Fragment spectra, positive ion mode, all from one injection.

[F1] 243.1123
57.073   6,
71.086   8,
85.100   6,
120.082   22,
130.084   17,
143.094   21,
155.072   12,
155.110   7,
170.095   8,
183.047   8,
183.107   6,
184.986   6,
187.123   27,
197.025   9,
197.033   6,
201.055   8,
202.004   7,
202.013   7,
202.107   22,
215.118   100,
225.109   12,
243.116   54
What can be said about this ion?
Neutral losses: CO to 215.118. Ranked ion formulas (unconfirmed): C14H15N2O2+ (50% of fragment height). Assuming C14H15N2O2+: main product ions: 215.118 C13H15N2O+, 187.123 C12H15N2+, 170.095 C12H12N+, 120.082 C8H10N+. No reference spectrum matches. Retention time: 758 s.

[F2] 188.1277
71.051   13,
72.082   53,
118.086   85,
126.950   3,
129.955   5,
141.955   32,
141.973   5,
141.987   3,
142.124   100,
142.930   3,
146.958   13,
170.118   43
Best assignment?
Neutral losses: H2O to 170.118, CH2O2 to 142.124. By mass alone: 142.124 C8H16NO+, 118.086 C5H12NO2+. No formula scored well. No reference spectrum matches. Retention time: 754 s.

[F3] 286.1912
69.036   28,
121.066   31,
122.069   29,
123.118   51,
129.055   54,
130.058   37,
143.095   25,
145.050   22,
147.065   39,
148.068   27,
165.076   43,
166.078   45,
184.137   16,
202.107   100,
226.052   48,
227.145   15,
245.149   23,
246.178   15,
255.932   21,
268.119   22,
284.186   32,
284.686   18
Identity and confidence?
By mass alone: 123.118 C9H15+, 121.066 C8H9O+. No formula scored well. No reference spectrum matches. Retention time: 753 s.

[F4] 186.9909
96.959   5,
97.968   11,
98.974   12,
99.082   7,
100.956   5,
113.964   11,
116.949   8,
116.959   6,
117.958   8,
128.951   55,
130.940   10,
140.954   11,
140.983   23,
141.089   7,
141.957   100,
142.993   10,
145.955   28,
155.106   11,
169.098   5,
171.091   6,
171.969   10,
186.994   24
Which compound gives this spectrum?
Likely inorganic or metal-containing ion. Confidence 0.80. Retention time: 757 s.

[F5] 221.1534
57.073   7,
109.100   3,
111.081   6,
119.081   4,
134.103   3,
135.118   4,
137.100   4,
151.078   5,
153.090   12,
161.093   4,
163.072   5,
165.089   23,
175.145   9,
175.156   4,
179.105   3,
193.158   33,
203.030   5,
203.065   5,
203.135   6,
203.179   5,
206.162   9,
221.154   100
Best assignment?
Composition C14H21O2+; not identified further. A better scan would help confirm this. Retention time: 753 s.

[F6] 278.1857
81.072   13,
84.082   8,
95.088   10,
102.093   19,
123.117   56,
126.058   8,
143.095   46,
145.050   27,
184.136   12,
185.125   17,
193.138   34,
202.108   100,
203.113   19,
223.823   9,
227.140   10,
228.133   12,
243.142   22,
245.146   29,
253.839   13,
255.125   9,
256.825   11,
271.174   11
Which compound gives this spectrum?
By mass alone: 123.117 C9H15+, 102.093 C5H12NO+, 84.082 C5H10N+. No formula scored well. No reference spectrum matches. Retention time: 753 s.

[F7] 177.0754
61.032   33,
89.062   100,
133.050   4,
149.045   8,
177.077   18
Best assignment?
Tentative composition C7H13O5+. The call may need more than this one scan. Some main peaks are unassigned, so the spectrum may be mixed. Retention time: 759 s.

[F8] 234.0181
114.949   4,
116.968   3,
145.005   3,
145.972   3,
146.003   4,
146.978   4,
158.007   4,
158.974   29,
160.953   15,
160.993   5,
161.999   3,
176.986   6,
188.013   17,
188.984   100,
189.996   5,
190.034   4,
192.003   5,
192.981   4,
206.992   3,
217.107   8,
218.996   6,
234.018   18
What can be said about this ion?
Likely inorganic or metal-containing ion. Confidence 0.80. Retention time: 759 s.

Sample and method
Acquired on: TripleTOF 5600
Study design: Aspergillus sydowii was grown at optimal (1 M) and saturated (5.13 M) NaCl to study the metabolome under hypersaline stress. Culture supernatants were compared with their matching salt media controls without the fungus.
Run type: pooled QC
Method: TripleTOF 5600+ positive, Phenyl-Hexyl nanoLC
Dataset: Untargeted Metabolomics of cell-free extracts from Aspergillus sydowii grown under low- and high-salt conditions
Keywords: untargeted metabolomics, exometabolome, aspergillus
